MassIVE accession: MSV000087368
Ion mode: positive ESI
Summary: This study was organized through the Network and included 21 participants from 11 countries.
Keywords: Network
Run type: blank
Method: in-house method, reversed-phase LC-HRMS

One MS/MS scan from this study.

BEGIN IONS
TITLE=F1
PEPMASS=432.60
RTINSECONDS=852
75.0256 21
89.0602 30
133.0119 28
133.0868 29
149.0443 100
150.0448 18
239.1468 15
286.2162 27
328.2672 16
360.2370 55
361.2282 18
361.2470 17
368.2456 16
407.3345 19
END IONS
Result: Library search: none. Formula: undetermined. By mass alone: 149.0443 C5H9O5+, 89.0602 C4H9O2+. Often a marker: 89.0602 (polyethylene glycol unit); isomers are possible.
